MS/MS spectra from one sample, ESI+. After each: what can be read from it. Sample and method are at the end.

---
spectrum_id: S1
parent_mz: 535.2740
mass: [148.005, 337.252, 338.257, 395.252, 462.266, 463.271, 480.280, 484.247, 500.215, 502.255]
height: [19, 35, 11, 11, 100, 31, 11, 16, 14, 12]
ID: Tentative composition C27H44NaO7S+. This ion alone may not settle the call. Estimated probability 0.73. RT = 4.2 min.
Annotated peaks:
395.252 C24H36NaO3+

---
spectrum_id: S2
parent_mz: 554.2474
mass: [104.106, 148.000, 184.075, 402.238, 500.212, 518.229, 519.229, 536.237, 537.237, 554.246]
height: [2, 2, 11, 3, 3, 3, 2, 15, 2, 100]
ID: Losses from the precursor: H2O to 536.237, 2 H2O to 518.229, 3 H2O to 500.212. Low-mass fragments fit 104.106 C5H14NO+. Candidate ion formulas, none certain: C27H35F3N3O6+, score 0.11. RT = 4.2 min

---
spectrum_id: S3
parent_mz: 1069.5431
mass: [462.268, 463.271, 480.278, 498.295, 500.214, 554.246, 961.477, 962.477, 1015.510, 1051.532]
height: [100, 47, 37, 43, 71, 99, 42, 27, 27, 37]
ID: Tentative composition C52H90KN2O14S2+. This ion alone may not settle the call. Estimated probability 0.82. RT = 4.2 min.
Annotated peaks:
1015.510 C52H84KN2O11S2+ (loss of 3 H2O)
1051.532 C52H88KN2O13S2+ (loss of H2O)

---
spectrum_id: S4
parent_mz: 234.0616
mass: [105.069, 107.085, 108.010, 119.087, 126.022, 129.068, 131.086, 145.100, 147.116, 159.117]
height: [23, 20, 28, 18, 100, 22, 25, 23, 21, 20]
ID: No confident match or formula. RT = 4.7 min

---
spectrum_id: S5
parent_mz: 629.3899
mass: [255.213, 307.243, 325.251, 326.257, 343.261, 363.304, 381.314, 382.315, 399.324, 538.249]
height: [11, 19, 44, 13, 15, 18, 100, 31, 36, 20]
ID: Tentative composition C33H57O11+. This scan alone may not settle the call. RT = 4.7 min

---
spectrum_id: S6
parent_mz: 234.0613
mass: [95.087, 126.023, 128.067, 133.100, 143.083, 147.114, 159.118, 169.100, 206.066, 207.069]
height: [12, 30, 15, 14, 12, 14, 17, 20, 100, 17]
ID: Losses from the precursor: CO to 206.066. RT = 4.8 min

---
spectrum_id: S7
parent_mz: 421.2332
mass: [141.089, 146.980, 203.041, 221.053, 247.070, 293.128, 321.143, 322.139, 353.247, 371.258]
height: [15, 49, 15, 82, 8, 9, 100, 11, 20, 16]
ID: [M+Na]+ of C18H39O7P; best candidate, uncertain: Tri(butoxyethyl)phosphate, CCCCOCCOP(=O)(OCCOCCCC)OCCOCCCC. Estimated probability 0.58. RT = 5.0 min.
Ranked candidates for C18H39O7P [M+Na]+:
Tri(butoxyethyl)phosphate, CCCCOCCOP(=O)(OCCOCCCC)OCCOCCCC, p=65%
not listed, p=35%
Annotated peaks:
141.089 C6H14NaO2+
146.980 C2H5NaO4P+
221.053 C6H15NaO5P+
247.070 C8H17NaO5P+
321.143 C12H27NaO6P+
353.247 C17H38O5P+ (loss of CHNaO2)

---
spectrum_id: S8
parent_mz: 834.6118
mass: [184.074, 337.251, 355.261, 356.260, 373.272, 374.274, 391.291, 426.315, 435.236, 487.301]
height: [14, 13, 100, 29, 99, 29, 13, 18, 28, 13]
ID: Tentative composition C48H84NO10+. This ion alone may not settle the call. Estimated probability 0.71. RT = 5.0 min.
Annotated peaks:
184.074 C12H10NO+
337.251 C24H33O+
355.261 C24H35O2+
356.260 C23H34NO2+
373.272 C24H37O3+
426.315 C31H40N+
435.236 C24H35O7+
487.301 C29H43O6+

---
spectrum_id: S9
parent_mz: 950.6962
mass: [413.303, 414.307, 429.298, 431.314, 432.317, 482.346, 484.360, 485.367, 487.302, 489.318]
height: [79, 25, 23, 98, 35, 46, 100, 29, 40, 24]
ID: Tentatively CC(CCCC(CO)C(=O)O)C1CCC2C3C(O)CC4CC(O)CCC4(C)C3CC(O)C12C or a related isomer (C27H46O6, [2M+NH4]+). This ion alone may not settle the call. Estimated probability 0.63. RT = 5.2 min.
Annotated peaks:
413.303 C27H41O3+
429.298 C27H41O4+
431.314 C27H43O4+
482.346 C27H48NO6+
489.318 C29H45O6+

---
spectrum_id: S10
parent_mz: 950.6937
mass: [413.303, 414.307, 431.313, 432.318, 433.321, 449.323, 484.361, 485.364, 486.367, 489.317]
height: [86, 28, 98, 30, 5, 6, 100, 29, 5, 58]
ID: Tentative composition C54H96NO12+. This ion alone may not settle the call. Estimated probability 0.71. RT = 5.2 min.
Annotated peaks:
413.303 C27H41O3+
431.313 C27H43O4+
449.323 C27H45O5+
484.361 C27H50NO6+

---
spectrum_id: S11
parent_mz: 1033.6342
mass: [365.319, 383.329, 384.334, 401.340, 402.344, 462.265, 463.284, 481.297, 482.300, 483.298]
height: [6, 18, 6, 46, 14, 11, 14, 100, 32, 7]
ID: Tentative composition C54H97O14S2+. Estimated probability 0.83. RT = 5.4 min

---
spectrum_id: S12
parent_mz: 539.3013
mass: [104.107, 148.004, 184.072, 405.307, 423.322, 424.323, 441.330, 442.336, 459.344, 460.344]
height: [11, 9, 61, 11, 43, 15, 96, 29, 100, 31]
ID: Losses from the precursor: SO3 to 459.344. Low-mass fragments fit 104.107 C5H14NO+. RT = 5.4 min

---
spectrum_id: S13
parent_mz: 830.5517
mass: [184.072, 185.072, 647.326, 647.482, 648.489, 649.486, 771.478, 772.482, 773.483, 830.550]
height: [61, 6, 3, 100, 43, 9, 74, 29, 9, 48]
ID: Probably PC 34:1;O3, C42H82NO11P, as [M+Na]+. Estimated probability 0.81. RT = 6.8 min.
Annotated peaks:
771.478 C39H73NaO11P+ (loss of C3H9N)
830.550 precursor

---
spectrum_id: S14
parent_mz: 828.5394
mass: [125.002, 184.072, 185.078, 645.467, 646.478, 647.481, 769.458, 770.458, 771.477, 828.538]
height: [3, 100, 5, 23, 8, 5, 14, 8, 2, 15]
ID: Tentative composition C46H80NNaO8P+. This scan alone may not settle the call. Estimated probability 0.60. RT = 7.0 min

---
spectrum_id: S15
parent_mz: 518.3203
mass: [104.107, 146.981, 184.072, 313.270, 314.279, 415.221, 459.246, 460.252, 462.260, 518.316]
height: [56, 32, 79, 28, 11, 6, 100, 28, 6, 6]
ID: Tentatively the lipid LPC 16:0 (C24H50NO7P, [M+Na]+). Estimated probability 0.62. RT = 7.4 min.
Annotated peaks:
104.107 C5H14NO+
146.981 C2H5NaO4P+
313.270 C19H37O3+
415.221 C19H37NaO6P+
459.246 C21H41NaO7P+ (loss of C3H9N)
462.260 C20H42NNaO7P+ (loss of C4H8)
518.316 precursor

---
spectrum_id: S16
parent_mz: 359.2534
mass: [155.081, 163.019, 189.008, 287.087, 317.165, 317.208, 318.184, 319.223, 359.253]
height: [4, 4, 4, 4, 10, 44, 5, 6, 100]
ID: C21H36NaO3+; most likely C21H36O3 as [M+Na]+. No structure assigned. This scan alone may not settle the call. Estimated probability 0.85. RT = 7.5 min.
Annotated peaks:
317.208 C18H30NaO3+ (loss of C3H6)
359.253 precursor

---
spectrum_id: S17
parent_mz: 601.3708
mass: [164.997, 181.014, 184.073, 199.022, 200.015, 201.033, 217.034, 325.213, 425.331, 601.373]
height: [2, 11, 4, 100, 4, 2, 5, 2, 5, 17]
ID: C33H54NaO8+; most likely C33H54O8 as [M+Na]+. No structure assigned. Estimated probability 0.80. RT = 7.9 min.
Ranked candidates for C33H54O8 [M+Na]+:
CC(C)CC(=O)CC(C)C1CCC2C3CCC4CC(OC5OC(C(=O)O)C(O)C(O)C5O)CCC4(C)C3CCC12C, p=12%
not listed, p=88%
Annotated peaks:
181.014 C8H5O5+
217.034 C8H9O7+
601.373 precursor

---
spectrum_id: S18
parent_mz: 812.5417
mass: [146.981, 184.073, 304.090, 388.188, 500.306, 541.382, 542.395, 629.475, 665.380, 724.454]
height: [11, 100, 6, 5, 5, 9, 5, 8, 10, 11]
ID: C44H79NO10P+; most likely C44H78NO10P as [M+H]+. No structure assigned. This scan alone may not settle the call. Estimated probability 0.70. RT = 8.1 min.
Annotated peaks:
184.073 C5H15NO4P+
542.395 C30H57NO5P+
724.454 C39H67NO9P+ (loss of C5H12O)

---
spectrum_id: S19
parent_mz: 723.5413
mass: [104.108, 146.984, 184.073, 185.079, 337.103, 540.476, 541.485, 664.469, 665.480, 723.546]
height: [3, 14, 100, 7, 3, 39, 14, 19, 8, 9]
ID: Tentative composition C39H77N2NaO6P+. Likely class: Sphingolipids. Estimated probability 0.81. RT = 8.2 min.
Annotated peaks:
146.984 C4H4O4P+
664.469 C36H68NNaO6P+ (loss of C3H9N)
665.480 C37H71NaO6P+ (loss of C2H6N2)
723.546 precursor

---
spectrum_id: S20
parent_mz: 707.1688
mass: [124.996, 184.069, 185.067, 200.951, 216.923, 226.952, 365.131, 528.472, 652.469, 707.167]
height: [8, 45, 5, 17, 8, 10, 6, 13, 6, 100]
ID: Likely siloxane background ion. This scan alone may not settle the call. Estimated probability 0.93. RT = 8.6 min

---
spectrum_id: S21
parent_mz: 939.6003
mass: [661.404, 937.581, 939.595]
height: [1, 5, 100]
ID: Tentative composition C51H88O13P+. This scan alone may not settle the call. RT = 8.6 min

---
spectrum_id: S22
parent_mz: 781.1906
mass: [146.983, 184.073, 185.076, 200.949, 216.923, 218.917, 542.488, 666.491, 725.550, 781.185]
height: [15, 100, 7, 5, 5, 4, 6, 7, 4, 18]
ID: Likely siloxane background ion. This scan alone may not settle the call. Estimated probability 0.91. RT = 9.0 min

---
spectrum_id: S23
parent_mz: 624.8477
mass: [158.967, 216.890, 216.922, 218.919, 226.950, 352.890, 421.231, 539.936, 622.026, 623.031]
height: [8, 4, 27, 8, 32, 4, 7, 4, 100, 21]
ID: Likely inorganic or metal-containing ion. This scan alone may not settle the call. Estimated probability 0.72. RT = 9.6 min

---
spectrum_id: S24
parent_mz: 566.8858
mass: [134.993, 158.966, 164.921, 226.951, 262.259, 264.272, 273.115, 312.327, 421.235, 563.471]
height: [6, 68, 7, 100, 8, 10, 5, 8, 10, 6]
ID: Probably not a sample metabolite as such: salt cluster ion, C8O8F12Na5+. Estimated probability 0.64. RT = 9.6 min

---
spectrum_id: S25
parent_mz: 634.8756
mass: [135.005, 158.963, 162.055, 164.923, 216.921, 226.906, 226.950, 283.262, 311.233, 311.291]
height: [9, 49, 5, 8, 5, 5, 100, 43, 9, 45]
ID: Likely inorganic or metal-containing ion. Estimated probability 0.80. RT = 9.7 min

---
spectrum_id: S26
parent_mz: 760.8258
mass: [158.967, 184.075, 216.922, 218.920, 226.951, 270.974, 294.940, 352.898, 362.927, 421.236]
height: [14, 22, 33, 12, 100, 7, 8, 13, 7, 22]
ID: Probably not a sample metabolite as such: salt cluster ion, C10H10O20ClNa12+. Estimated probability 0.61. RT = 9.8 min

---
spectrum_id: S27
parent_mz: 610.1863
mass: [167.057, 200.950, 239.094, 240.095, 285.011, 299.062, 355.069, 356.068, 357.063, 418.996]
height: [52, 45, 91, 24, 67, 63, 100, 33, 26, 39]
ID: Likely siloxane background ion. This scan alone may not settle the call. Estimated probability 0.90. RT = 9.8 min

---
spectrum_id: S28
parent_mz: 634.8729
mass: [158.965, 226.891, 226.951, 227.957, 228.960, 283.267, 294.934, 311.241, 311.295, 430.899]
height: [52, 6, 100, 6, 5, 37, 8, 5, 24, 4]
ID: Likely inorganic or metal-containing ion. Estimated probability 0.80. RT = 9.9 min

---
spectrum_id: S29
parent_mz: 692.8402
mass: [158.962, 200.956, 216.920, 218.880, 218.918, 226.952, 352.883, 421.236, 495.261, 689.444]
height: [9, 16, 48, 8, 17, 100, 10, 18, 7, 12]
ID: Likely inorganic or metal-containing ion. Estimated probability 0.80. RT = 9.9 min

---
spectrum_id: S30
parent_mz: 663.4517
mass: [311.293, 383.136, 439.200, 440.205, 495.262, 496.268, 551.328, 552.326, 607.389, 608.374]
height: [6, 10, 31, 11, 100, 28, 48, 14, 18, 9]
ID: Likely Tris(2,4-di-tert-butylphenyl)phosphate, CC(C)(C)c1ccc(OP(=O)(Oc2ccc(C(C)(C)C)cc2C(C)(C)C)Oc2ccc(C(C)(C)C)cc2C(C)(C)C)c(C(C)(C)C)c1 (C42H63O4P, [M+H]+). Estimated probability 0.82. RT = 9.9 min.
Ranked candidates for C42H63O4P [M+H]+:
Tris(2,4-di-tert-butylphenyl)phosphate, CC(C)(C)c1ccc(OP(=O)(Oc2ccc(C(C)(C)C)cc2C(C)(C)C)Oc2ccc(C(C)(C)C)cc2C(C)(C)C)c(C(C)(C)C)c1, p=82%
not listed, p=18%
Annotated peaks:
383.136 C22H24O4P+
439.200 C26H32O4P+
495.262 C30H40O4P+
551.328 C34H48O4P+
607.389 C38H56O4P+ (loss of C4H8)

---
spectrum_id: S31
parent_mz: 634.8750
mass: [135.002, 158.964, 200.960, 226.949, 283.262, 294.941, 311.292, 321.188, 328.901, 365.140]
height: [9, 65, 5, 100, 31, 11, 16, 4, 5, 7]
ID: Likely inorganic or metal-containing ion. Estimated probability 0.80. RT = 10.0 min

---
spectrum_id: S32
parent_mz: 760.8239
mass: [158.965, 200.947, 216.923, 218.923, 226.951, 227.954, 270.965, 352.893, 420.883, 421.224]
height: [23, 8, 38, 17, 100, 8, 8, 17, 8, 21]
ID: Probably not a sample metabolite as such: salt cluster ion, C10H10O20ClNa12+. Estimated probability 0.61. RT = 10.1 min

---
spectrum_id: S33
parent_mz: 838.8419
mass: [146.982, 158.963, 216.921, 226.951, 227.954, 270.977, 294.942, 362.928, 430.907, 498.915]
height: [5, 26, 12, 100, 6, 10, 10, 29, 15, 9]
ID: Probably not a sample metabolite as such: salt cluster ion, C12H8O20F6Na11+. Estimated probability 0.89. RT = 10.1 min

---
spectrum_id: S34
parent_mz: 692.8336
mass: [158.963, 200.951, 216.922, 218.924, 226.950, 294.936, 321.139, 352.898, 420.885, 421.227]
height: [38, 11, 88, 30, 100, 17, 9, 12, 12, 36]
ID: Likely inorganic or metal-containing ion. Estimated probability 0.80. RT = 10.1 min

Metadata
Source given for the study: animalia
Mass spectrometer: maXis
Preparation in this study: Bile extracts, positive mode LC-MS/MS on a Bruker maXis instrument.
Method: positive mode LC-MS/MS, maXis
Material: bile
Project: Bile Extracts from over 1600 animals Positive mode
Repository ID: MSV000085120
